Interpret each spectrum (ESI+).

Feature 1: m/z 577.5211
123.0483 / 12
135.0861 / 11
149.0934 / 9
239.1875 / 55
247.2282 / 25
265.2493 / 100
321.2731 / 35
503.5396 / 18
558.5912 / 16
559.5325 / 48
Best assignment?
Ion formula probably C37H69O4+. Much of the strong signal is not assigned to this ion. Retention 1006 s.

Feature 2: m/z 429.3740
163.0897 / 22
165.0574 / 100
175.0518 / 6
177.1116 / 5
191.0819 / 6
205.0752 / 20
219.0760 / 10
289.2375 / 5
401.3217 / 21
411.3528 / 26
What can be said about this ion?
Composition C29H49O2+; not identified further. A better scan would help confirm this. Much of the strong signal is not assigned to this ion. Retention 972 s.

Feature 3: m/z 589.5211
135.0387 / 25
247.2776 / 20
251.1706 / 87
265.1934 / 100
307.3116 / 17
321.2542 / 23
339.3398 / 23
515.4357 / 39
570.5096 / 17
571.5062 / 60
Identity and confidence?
Ion formula probably C38H69O4+. Much of the strong signal is not assigned to this ion. Retention 971 s.

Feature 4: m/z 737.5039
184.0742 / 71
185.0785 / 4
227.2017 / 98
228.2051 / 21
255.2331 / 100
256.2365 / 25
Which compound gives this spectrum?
Candidate ion formulas, none certain: C36H74NaO13+ 0.51. Top candidate: [M+Na]+ of C36H74O13. If C36H74NaO13+: fragments: 255.2331 C16H31O2+, 227.2017 C14H27O2+. Retention 964 s.

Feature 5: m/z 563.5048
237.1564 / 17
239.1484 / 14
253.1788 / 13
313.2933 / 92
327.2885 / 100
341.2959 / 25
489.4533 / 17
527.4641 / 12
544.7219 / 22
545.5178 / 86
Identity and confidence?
Composition C36H67O4+; not identified further. A better scan would help confirm this. Much of the strong signal is not assigned to this ion. Retention 986 s.

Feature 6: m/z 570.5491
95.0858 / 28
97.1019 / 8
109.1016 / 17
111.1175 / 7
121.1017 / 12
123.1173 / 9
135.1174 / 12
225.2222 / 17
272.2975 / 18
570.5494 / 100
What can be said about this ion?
Small ions: 135.1174 C10H15+, 123.1173 C9H15+, 121.1017 C9H13+, 111.1175 C8H15+, 109.1016 C8H13+, 97.1019 C7H13+, 95.0858 C7H11+. Retention 960 s.

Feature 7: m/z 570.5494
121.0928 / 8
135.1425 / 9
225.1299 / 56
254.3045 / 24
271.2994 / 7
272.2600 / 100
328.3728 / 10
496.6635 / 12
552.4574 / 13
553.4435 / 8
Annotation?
Ion formula probably C35H72NO4+. A better scan would help confirm this. Retention 994 s.

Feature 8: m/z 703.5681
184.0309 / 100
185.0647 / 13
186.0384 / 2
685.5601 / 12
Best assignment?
Ion formula probably C47H75O4+. Retention 1003 s.
Peak assignments: 685.5601 = C47H73O3+ (H2O lost)

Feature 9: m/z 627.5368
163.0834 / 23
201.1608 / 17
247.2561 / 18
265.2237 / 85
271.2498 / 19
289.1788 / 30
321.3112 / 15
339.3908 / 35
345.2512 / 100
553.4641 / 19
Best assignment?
Composition C41H71O4+; not identified further. A better scan would help confirm this. Much of the strong signal is not assigned to this ion. Retention 978 s.

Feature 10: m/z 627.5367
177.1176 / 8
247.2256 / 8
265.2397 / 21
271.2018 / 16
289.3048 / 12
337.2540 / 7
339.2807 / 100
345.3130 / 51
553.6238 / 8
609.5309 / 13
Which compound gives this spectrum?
Composition C41H71O4+; not identified further. A better scan would help confirm this. Much of the strong signal is not assigned to this ion. Retention 988 s.

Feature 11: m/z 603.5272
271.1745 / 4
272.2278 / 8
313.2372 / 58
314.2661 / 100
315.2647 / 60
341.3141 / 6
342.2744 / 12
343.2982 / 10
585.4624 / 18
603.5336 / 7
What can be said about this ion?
Ion formula probably C39H69O4+. What was isolated is the M+2 isotope of that ion. Retention 1005 s.

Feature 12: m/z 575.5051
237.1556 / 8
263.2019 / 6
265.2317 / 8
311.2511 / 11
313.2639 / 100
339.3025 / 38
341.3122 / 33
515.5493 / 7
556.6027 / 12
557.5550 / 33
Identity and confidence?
Composition C37H67O4+; not identified further. A better scan would help confirm this. Much of the strong signal is not assigned to this ion. Retention 963 s.

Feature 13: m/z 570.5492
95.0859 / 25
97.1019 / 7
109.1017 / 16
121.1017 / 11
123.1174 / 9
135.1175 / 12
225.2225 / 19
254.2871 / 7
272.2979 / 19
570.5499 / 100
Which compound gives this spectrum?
Small ions: 135.1175 C10H15+, 123.1174 C9H15+, 121.1017 C9H13+, 109.1017 C8H13+, 97.1019 C7H13+, 95.0859 C7H11+. Retention 970 s.

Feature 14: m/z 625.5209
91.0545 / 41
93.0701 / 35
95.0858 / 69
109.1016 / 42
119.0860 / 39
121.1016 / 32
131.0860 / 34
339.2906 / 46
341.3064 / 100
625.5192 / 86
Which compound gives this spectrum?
Ion formula probably C41H69O4+. Retention 956 s.
Peak assignments: 625.5192 = precursor; 341.3064 = C21H41O3+; 339.2906 = C21H39O3+; 131.0860 = C10H11+; 121.1016 = C9H13+; 119.0860 = C9H11+; 109.1016 = C8H13+; 95.0858 = C7H11+; 93.0701 = C7H9+; 91.0545 = C7H7+

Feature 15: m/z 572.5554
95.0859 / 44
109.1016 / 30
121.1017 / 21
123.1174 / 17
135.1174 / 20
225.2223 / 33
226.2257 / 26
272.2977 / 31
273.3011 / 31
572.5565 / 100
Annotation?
Small ions: 135.1174 C10H15+, 123.1174 C9H15+, 121.1017 C9H13+, 109.1016 C8H13+, 95.0859 C7H11+. Retention 973 s.

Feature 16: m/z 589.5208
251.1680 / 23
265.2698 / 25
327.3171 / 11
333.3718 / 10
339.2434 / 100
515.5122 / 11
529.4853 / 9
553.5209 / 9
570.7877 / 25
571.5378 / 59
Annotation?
Composition C38H69O4+; not identified further. A better scan would help confirm this. Much of the strong signal is not assigned to this ion. Retention 989 s.

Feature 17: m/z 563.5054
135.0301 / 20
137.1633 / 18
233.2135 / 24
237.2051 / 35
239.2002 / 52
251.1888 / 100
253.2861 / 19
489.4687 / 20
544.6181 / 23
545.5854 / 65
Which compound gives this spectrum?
Composition C36H67O4+; not identified further. A better scan would help confirm this. Much of the strong signal is not assigned to this ion. Retention 961 s.

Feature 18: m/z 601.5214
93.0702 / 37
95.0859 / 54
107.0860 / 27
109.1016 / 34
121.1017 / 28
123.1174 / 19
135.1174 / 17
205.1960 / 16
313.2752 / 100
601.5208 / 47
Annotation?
Ion formula probably C39H69O4+. Retention 998 s.
Peak assignments: 601.5208 = precursor; 313.2752 = C19H37O3+; 205.1960 = C15H25+; 135.1174 = C10H15+; 123.1174 = C9H15+; 121.1017 = C9H13+; 109.1016 = C8H13+; 107.0860 = C8H11+; 95.0859 = C7H11+; 93.0702 = C7H9+

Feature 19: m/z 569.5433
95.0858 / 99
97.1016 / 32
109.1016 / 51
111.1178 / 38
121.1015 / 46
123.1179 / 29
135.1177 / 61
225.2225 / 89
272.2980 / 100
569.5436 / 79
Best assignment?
Small ions: 135.1177 C10H15+, 123.1179 C9H15+, 121.1015 C9H13+, 111.1178 C8H15+, 109.1016 C8H13+, 97.1016 C7H13+, 95.0858 C7H11+. Retention 974 s.

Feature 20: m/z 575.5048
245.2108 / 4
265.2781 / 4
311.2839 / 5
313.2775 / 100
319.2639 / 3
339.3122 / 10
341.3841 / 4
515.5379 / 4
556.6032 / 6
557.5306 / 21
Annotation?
Ion formula probably C37H67O4+. Much of the strong signal is not assigned to this ion. Retention 973 s.

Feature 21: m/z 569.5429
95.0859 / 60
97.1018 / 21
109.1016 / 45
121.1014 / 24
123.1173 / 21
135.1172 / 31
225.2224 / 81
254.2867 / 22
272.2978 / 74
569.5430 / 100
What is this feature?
Small ions: 135.1172 C10H15+, 123.1173 C9H15+, 121.1014 C9H13+, 109.1016 C8H13+, 97.1018 C7H13+, 95.0859 C7H11+. Retention 984 s.

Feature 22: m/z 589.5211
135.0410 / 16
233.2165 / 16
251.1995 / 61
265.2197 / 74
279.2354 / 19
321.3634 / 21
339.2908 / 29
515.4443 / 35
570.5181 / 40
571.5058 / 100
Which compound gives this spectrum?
Composition C38H69O4+; not identified further. A better scan would help confirm this. Retention 963 s.

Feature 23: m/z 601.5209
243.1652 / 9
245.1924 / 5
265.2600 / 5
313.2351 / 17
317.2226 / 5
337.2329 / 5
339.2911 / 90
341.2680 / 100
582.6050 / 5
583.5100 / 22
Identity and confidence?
Ion formula probably C39H69O4+. Retention 991 s.

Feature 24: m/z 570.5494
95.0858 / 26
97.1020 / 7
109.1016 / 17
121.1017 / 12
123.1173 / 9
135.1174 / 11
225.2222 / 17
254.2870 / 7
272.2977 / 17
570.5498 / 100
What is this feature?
Ion formula probably C35H72NO4+. A better scan would help confirm this. (p = 0.74). Retention 994 s.
Peak assignments: 570.5498 = precursor; 225.2222 = C15H29O+; 135.1174 = C10H15+; 123.1173 = C9H15+; 121.1017 = C9H13+; 109.1016 = C8H13+; 97.1020 = C7H13+; 95.0858 = C7H11+

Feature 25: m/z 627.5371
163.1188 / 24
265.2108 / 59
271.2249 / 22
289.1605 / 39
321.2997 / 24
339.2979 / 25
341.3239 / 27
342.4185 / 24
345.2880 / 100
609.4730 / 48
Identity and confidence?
Composition C41H71O4+; not identified further. A better scan would help confirm this. Much of the strong signal is not assigned to this ion. Retention 968 s.

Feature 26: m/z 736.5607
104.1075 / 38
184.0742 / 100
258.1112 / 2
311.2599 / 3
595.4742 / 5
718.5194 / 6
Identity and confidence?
Ion formula probably C38H79N3O8P+. (p = 0.50). Retention 983 s.
Peak assignments: 184.0742 = C5H15NO4P+; 104.1075 = C5H14NO+

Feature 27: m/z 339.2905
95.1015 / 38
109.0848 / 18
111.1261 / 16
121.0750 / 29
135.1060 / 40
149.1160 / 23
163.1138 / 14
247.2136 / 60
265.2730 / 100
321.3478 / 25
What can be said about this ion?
Ion formula probably C21H39O3+. A better scan would help confirm this. Much of the strong signal is not assigned to this ion. Retention 960 s.

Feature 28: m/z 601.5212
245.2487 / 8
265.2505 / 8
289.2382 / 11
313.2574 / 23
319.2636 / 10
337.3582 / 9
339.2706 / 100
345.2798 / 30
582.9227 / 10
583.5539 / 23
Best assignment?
Composition C39H69O4+; not identified further. A better scan would help confirm this. Much of the strong signal is not assigned to this ion. Retention 971 s.

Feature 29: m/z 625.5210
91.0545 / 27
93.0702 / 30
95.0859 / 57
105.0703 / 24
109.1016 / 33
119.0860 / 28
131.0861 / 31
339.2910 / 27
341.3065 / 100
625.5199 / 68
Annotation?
Ion formula probably C41H69O4+. Retention 964 s.
Peak assignments: 625.5199 = precursor; 341.3065 = C21H41O3+; 339.2910 = C21H39O3+; 131.0861 = C10H11+; 119.0860 = C9H11+; 109.1016 = C8H13+; 105.0703 = C8H9+; 95.0859 = C7H11+; 93.0702 = C7H9+; 91.0545 = C7H7+

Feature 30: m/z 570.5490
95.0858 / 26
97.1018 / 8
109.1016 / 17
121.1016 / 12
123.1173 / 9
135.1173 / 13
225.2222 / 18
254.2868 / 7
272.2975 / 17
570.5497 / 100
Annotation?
Ion formula probably C35H72NO4+. A better scan would help confirm this. (p = 0.68). Retention 1005 s.
Peak assignments: 570.5497 = precursor; 225.2222 = C15H29O+; 135.1173 = C10H15+; 123.1173 = C9H15+; 121.1016 = C9H13+; 109.1016 = C8H13+; 97.1018 = C7H13+; 95.0858 = C7H11+

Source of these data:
Source: Homo sapiens
Acquired on: LTQ Orbitrap Velos
Preparation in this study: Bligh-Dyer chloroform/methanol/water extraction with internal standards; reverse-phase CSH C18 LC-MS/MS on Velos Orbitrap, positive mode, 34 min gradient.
Treatment: mock infection
Strain: HEK293T-ACE2
Time: 24 h
Material: cells
Dataset: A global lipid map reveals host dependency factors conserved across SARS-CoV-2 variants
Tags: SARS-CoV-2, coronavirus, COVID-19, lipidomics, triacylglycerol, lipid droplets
